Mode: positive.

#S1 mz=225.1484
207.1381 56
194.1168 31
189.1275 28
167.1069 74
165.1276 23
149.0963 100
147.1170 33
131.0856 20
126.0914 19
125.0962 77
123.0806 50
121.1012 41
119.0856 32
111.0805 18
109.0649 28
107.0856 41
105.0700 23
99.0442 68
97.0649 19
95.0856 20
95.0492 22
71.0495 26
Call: Ion C13H21O3+, likely [M+H]+ of C13H20O3; structure open. Elutes at 142 s.
Annotated peaks: 71.0495: C4H7O+ (loss of C9H14O2); 95.0492: C6H7O+ (loss of C7H14O2); 95.0856: C7H11+ (loss of C6H10O3); 97.0649: C6H9O+ (loss of C7H12O2); 99.0442: C5H7O2+ (loss of C8H14O); 105.0700: C8H9+ (loss of C5H12O3); 107.0856: C8H11+ (loss of C5H10O3); 109.0649: C7H9O+ (loss of C6H12O2); 111.0805: C7H11O+ (loss of C6H10O2); 119.0856: C9H11+ (loss of C4H10O3); 123.0806: C8H11O+ (loss of C5H10O2); 125.0962: C8H13O+ (loss of C5H8O2); 131.0856: C10H11+ (loss of C3H10O3); 147.1170: C11H15+ (loss of C2H6O3); 149.0963: C10H13O+ (loss of C3H8O2); 165.1276: C11H17O+ (loss of C2H4O2); 167.1069: C10H15O2+ (loss of C3H6O); 189.1275: C13H17O+ (loss of 2 H2O); 207.1381: C13H19O2+ (loss of H2O)

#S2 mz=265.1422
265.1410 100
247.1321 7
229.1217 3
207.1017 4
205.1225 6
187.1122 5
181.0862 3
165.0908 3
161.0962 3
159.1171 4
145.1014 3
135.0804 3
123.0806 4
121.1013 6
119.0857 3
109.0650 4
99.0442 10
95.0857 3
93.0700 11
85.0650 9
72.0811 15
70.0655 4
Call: Neutral losses: H2O to 247.1321, 2 H2O to 229.1217, C2H4O2 to 205.1225. Fragments with one fitting formula: 159.1171 C12H15+, 145.1014 C11H13+, 123.0806 C8H11O+, 119.0857 C9H11+, 109.0650 C7H9O+, 99.0442 C5H7O2+, 95.0857 C7H11+, 93.0700 C7H9+, 85.0650 C5H9O+, 72.0811 C4H10N+, 70.0655 C4H8N+. Often a marker: 70.0655 (proline immonium); isomers are possible. Formula: undetermined. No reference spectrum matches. Elutes at 144 s.

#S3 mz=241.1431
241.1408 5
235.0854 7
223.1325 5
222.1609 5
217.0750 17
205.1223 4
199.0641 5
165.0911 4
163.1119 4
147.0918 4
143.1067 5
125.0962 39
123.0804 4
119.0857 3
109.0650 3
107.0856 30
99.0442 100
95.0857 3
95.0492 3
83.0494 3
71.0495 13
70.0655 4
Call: Ion C13H21O4+, likely [M+H]+ of C13H20O4; structure open. Elutes at 140 s.
Annotated peaks: 71.0495: C4H7O+ (loss of C9H14O3); 99.0442: C5H7O2+ (loss of C8H14O2); 107.0856: C8H11+ (loss of C5H10O4); 125.0962: C8H13O+ (loss of C5H8O3); 143.1067: C8H15O2+ (loss of C5H6O2); 165.0911: C10H13O2+ (loss of C3H8O2); 223.1325: C13H19O3+ (loss of H2O); 241.1408: C13H21O4+ (precursor)
Structure candidates for C13H20O4 [M+H]+, most likely first: 6,6-dimethylundecane-2,5,7,10-tetrone, CC(=O)CCC(=O)C(C)(C)C(=O)CCC(C)=O (in silico) 0.13; tridecane-2,5,9,12-tetrone, CC(=O)CCC(=O)CCCC(=O)CCC(C)=O 0.08; CC12CCC3(OO1)C(C)(C)CCC(=O)C3(C)O2 0.03; none of these 0.76

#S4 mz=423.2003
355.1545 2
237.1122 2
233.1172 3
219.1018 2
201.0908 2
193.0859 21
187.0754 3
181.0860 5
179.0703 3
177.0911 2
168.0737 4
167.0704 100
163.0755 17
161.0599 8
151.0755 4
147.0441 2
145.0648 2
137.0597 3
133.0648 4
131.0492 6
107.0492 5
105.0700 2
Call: [M+H]+ of C22H30O8; best candidate, uncertain: 5,5'-Dimethoxysecoisolariciresinol, COc1cc(CC(CO)C(CO)Cc2cc(OC)c(O)c(OC)c2)cc(OC)c1O. Elutes at 156 s.
Annotated peaks: 107.0492: C7H7O+; 131.0492: C9H7O+; 161.0599: C10H9O2+; 163.0755: C10H11O2+; 167.0704: C9H11O3+; 181.0860: C10H13O3+; 193.0859: C11H13O3+
Structure candidates for C22H30O8 [M+H]+, most likely first: 5,5'-Dimethoxysecoisolariciresinol, COc1cc(CC(CO)C(CO)Cc2cc(OC)c(O)c(OC)c2)cc(OC)c1O 0.56; COc1cc(CC(O)C(O)CC(O)CCc2cc(OC)c(O)c(OC)c2)ccc1O 0.04; none of these 0.40

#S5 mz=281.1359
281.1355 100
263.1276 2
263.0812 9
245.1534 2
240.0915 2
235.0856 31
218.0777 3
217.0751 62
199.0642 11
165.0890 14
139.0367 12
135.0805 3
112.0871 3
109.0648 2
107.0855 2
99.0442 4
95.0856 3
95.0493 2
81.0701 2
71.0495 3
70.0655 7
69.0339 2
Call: Fragments with one fitting formula: 99.0442 C5H7O2+, 70.0655 C4H8N+. Formula: undetermined. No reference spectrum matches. Elutes at 141 s.

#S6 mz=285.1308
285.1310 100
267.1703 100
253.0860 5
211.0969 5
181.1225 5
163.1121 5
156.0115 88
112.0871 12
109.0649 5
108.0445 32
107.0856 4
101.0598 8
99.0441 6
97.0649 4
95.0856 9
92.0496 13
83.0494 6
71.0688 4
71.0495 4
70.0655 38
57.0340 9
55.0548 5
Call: Fragments with one fitting formula: 112.0871 C5H10N3+, 101.0598 C5H9O2+, 95.0856 C7H11+, 92.0496 C6H6N+, 83.0494 C5H7O+, 70.0655 C4H8N+, 57.0340 C3H5O+, 55.0548 C4H7+. Often a marker: 70.0655 (proline immonium); isomers are possible. Formula: undetermined. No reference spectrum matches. Elutes at 152 s.

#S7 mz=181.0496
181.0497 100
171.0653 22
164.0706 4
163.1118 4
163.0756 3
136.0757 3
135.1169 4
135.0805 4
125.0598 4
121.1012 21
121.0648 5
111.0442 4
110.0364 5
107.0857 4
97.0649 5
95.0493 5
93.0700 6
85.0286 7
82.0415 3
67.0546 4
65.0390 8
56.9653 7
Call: [M+H-H2O]+ of C9H10O5; best candidate, uncertain: Syringic acid, COc1cc(C(=O)O)cc(OC)c1O. Elutes at 147 s.

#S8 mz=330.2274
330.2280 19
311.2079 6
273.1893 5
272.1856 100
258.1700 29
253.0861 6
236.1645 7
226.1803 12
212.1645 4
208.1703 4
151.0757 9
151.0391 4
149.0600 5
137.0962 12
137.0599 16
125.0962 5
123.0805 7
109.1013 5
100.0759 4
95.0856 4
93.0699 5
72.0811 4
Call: Composition C17H32NO5+; not identified further. A better scan would help confirm this. Elutes at 146 s.
Annotated peaks: 93.0699: C7H9+; 95.0856: C7H11+; 109.1013: C8H13+; 123.0805: C8H11O+; 125.0962: C8H13O+; 137.0599: C8H9O2+ (loss of C9H23NO3); 137.0962: C9H13O+ (loss of C8H19NO4); 149.0600: C9H9O2+ (loss of C8H23NO3); 151.0391: C8H7O3+ (loss of C9H25NO2); 151.0757: C9H11O2+ (loss of C8H21NO3); 208.1703: C13H22NO+ (loss of C4H10O4); 226.1803: C13H24NO2+ (loss of C4H8O3); 236.1645: C14H22NO2+ (loss of C3H10O3); 258.1700: C13H24NO4+ (loss of C4H8O); 272.1856: C14H26NO4+ (loss of C3H6O); 330.2280: C17H32NO5+ (precursor)

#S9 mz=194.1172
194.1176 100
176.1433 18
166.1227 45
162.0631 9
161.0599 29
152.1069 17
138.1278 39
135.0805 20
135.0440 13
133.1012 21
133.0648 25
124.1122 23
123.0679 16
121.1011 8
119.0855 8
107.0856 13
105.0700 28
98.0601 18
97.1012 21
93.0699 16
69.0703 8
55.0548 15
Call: Ion formula probably C11H16NO2+. Elutes at 144 s.
Annotated peaks: 55.0548: C4H7+ (loss of C7H9NO2); 69.0703: C5H9+ (loss of C6H7NO2); 93.0699: C7H9+ (loss of C4H7NO2); 97.1012: C7H13+ (loss of C4H3NO2); 98.0601: C5H8NO+ (loss of C6H8O); 105.0700: C8H9+ (loss of C3H7NO2); 107.0856: C8H11+ (loss of C3H5NO2); 119.0855: C9H11+ (loss of C2H5NO2); 123.0679: C7H9NO+•; 124.1122: C8H14N+ (loss of C3H2O2); 133.0648: C9H9O+ (loss of C2H7NO); 135.0440: C8H7O2+ (loss of C3H9N); 135.0805: C9H11O+ (loss of C2H5NO); 138.1278: C9H16N+ (loss of C2O2); 152.1069: C9H14NO+ (loss of C2H2O); 166.1227: C10H16NO+ (loss of CO); 194.1176: C11H16NO2+ (precursor)

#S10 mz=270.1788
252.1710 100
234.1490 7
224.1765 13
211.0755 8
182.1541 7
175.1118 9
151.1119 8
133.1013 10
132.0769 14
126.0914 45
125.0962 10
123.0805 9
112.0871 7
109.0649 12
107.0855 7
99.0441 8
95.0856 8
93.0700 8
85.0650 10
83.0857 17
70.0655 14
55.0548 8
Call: Fragments with one fitting formula: 85.0650 C5H9O+, 83.0857 C6H11+, 70.0655 C4H8N+, 55.0548 C4H7+. Formula: undetermined. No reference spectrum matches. Elutes at 153 s.

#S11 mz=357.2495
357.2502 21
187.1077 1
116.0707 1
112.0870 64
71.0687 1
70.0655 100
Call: Ranked ion formulas (unconfirmed): C17H33N4O4+ (95% of fragment height). Top candidate: [M+H]+ of C17H32N4O4. If C17H33N4O4+: peaks explained: 112.0870 C5H10N3+, 70.0655 C4H8N+. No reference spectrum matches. Elutes at 143 s.

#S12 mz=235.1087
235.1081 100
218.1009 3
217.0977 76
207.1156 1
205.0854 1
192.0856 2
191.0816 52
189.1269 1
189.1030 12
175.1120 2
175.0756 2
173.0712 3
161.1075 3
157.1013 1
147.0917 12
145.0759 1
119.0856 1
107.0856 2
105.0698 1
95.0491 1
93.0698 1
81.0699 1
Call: Ion C12H15N2O3+, likely [M+H]+ of C12H14N2O3; structure open. Elutes at 145 s.
Annotated peaks: 147.0917: C9H11N2+ (loss of C3H4O3); 161.1075: C10H13N2+ (loss of C2H2O3); 189.1030: C11H13N2O+ (loss of CH2O2); 191.0816: C10H11N2O2+ (loss of C2H4O); 217.0977: C12H13N2O2+ (loss of H2O); 235.1081: C12H15N2O3+ (precursor)

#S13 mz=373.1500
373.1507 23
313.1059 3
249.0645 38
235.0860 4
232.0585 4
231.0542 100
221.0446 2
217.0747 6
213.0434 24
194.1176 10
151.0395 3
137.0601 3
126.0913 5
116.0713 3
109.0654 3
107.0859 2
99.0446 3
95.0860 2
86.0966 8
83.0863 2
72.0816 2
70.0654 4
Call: Reads as metal adduct ion. Elutes at 141 s.

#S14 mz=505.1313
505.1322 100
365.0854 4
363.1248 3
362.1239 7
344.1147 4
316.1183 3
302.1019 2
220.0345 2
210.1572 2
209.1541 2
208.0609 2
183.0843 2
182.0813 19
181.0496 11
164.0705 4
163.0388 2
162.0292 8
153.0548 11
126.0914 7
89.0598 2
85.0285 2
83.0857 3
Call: Composition C22H26NaO12+; not identified further. A better scan would help confirm this. Elutes at 151 s.

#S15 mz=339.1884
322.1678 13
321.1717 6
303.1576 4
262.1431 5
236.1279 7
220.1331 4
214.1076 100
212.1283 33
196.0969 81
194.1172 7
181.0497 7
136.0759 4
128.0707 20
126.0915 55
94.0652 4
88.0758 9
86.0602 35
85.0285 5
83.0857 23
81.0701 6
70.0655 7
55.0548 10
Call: Fragments with one fitting formula: 88.0758 C4H10NO+, 86.0602 C4H8NO+, 83.0857 C6H11+, 81.0701 C6H9+, 70.0655 C4H8N+, 55.0548 C4H7+. Formula: undetermined. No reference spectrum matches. Elutes at 157 s.

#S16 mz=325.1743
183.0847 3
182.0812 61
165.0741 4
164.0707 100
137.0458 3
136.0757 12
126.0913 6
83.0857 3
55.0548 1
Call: Ranked ion formulas (unconfirmed): C16H25N2O5+ (83% of fragment height). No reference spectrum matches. Elutes at 156 s.

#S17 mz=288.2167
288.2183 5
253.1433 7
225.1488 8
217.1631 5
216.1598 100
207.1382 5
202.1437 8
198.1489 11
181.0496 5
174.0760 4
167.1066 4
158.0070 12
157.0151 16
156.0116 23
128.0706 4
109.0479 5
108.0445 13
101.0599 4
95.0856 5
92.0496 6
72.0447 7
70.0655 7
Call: Ion formula probably C15H30NO4+. A better scan would help confirm this. Elutes at 145 s.
Annotated peaks: 70.0655: C4H8N+; 72.0447: C3H6NO+; 92.0496: C6H6N+ (loss of C9H24O4); 95.0856: C7H11+ (loss of C8H19NO4); 101.0599: C5H9O2+ (loss of C10H21NO2); 108.0445: C6H6NO+ (loss of C9H24O3); 128.0706: C6H10NO2+ (loss of C9H20O2); 174.0760: C7H12NO4+ (loss of C8H18); 198.1489: C11H20NO2+ (loss of C4H10O2); 202.1437: C10H20NO3+ (loss of C5H10O); 207.1382: C13H19O2+ (loss of C2H11NO2); 216.1598: C11H22NO3+ (loss of C4H8O); 225.1488: C13H21O3+ (loss of C2H9NO); 288.2183: C15H30NO4+ (precursor)

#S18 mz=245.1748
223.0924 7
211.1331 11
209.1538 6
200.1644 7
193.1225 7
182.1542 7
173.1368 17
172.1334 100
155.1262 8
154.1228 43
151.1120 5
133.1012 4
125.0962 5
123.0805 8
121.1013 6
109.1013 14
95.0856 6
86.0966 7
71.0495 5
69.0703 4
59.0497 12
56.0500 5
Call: Composition C13H25O4+; not identified further. A better scan would help confirm this. Much of the strong signal is not assigned to this ion. Elutes at 142 s.

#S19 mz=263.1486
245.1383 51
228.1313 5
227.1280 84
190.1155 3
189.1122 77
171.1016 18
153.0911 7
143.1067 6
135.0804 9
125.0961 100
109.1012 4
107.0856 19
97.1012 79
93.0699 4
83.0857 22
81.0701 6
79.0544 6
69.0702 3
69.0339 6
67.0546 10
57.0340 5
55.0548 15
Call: Probably MG 9:1;O2, C12H22O6, as [M+H]+. Elutes at 158 s.
Annotated peaks: 55.0548: C4H7+; 57.0340: C3H5O+; 67.0546: C5H7+ (loss of C7H16O6); 69.0339: C4H5O+ (loss of C8H18O5); 79.0544: C6H7+ (loss of C6H16O6); 81.0701: C6H9+ (loss of C6H14O6); 83.0857: C6H11+ (loss of C6H12O6); 93.0699: C7H9+ (loss of C5H14O6); 97.1012: C7H13+ (loss of C5H10O6); 107.0856: C8H11+ (loss of C4H12O6); 125.0961: C8H13O+ (loss of C4H10O5); 135.0804: C9H11O+ (loss of C3H12O5); 143.1067: C8H15O2+ (loss of C4H8O4); 153.0911: C9H13O2+ (loss of C3H10O4); 171.1016: C9H15O3+ (loss of C3H8O3); 189.1122: C9H17O4+ (loss of C3H6O2); 227.1280: C12H19O4+ (loss of 2 H2O); 245.1383: C12H21O5+ (loss of H2O)

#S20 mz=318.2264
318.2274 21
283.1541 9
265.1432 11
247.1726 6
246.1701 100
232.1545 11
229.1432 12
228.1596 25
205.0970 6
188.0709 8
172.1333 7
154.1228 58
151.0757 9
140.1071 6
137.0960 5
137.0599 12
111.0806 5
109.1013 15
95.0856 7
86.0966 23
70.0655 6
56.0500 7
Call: A weak lead: CAR 9:0;O, C16H31NO5, [M+H]+. A better scan would help confirm this. Elutes at 139 s.
Annotated peaks: 56.0500: C3H6N+; 70.0655: C4H8N+; 86.0966: C5H12N+; 95.0856: C7H11+; 109.1013: C8H13+; 111.0806: C7H11O+; 137.0599: C8H9O2+ (loss of C8H23NO3); 137.0960: C9H13O+ (loss of C7H19NO4); 140.1071: C8H14NO+ (loss of C8H18O4); 151.0757: C9H11O2+ (loss of C7H21NO3); 154.1228: C9H16NO+ (loss of C7H16O4); 172.1333: C9H18NO2+ (loss of C7H14O3); 228.1596: C12H22NO3+ (loss of C4H10O2); 229.1432: C12H21O4+ (loss of C4H11NO); 232.1545: C11H22NO4+ (loss of C5H10O); 246.1701: C12H24NO4+ (loss of C4H8O); 318.2274: C16H32NO5+ (precursor)

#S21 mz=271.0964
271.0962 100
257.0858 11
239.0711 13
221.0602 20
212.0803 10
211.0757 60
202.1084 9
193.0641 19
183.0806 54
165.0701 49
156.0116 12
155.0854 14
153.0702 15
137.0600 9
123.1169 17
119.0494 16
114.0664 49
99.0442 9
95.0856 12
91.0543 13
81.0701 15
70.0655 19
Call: Neutral losses: CH4O to 239.0711, C2H4O2 to 211.0757. Fragments with one fitting formula: 155.0854 C12H11+, 99.0442 C5H7O2+, 91.0543 C7H7+, 81.0701 C6H9+, 70.0655 C4H8N+. Often a marker: 91.0543 (benzyl or tropylium), 70.0655 (proline immonium); isomers are possible. Formula: undetermined. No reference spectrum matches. Elutes at 146 s.

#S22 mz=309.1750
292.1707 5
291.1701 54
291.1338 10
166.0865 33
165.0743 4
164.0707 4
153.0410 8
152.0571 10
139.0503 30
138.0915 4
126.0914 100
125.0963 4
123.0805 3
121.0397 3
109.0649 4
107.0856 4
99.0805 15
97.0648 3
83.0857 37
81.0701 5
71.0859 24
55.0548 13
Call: Fragments with one fitting formula: 83.0857 C6H11+, 71.0859 C5H11+, 55.0548 C4H7+. Formula: undetermined. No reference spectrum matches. Elutes at 157 s.

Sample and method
Source: Homo sapiens
Mass spectrometer: Q Exactive
Sample metadata: method: C18 positive ESI, Q Exactive; extract: ethanol-water (9:1); material: feces; clinical group: healthy
Project: Amerindians UrbanizationGradient
